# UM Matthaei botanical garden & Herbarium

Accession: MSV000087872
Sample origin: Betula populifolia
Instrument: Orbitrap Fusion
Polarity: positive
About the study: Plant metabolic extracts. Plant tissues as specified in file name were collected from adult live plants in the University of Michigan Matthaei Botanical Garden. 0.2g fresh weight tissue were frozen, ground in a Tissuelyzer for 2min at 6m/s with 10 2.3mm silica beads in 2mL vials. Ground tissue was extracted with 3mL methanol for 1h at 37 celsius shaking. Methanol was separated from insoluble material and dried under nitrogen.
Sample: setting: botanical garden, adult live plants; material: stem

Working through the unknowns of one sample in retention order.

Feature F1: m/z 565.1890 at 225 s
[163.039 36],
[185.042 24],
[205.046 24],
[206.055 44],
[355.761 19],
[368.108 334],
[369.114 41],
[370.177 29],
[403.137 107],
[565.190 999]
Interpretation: Likely formula C25H34O13 ([M+Na]+, ion C25H34NaO13+).
Chance of each structure for C25H34O13 [M+Na]+: COc1cc(C(O)C(CO)Oc2c(O)cc(CCCO)cc2OC2OC(CO)C(O)C(O)C2O)ccc1O 0.13 | none of these 0.87
Peak assignments: 163.039 C9H7O3+ | 185.042 C6H10NaO5+ | 206.055 C9H11NaO4+• | 368.108 C15H21NaO9+• | 369.114 C15H22NaO9+ | 403.137 C19H24NaO8+ | 565.190 precursor

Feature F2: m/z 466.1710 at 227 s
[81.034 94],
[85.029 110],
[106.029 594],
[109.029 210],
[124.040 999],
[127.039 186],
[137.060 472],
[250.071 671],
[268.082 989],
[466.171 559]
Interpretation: Likely formula C22H27NO10 ([M+H]+, ion C22H28NO10+).
Chance of each structure for C22H27NO10 [M+H]+: COc1cc(CC(O)CO)ccc1OC1OC(COC(=O)c2cccnc2)C(O)C(O)C1O (in silico) 0.11 | none of these 0.89
Peak assignments: 81.034 C5H5O+ | 85.029 C4H5O2+ | 106.029 C6H4NO+ | 109.029 C6H5O2+ | 124.040 C6H6NO2+ | 127.039 C6H7O3+ | 137.060 C8H9O2+ | 250.071 C12H12NO5+ | 268.082 C12H14NO6+ | 466.171 precursor

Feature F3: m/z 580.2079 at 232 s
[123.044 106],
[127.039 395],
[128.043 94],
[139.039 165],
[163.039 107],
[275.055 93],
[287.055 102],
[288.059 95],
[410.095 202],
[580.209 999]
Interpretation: Likely formula C26H36O13 ([M+Na]+, ion C26H36NaO13+). The selected precursor is its M+1 isotope peak.
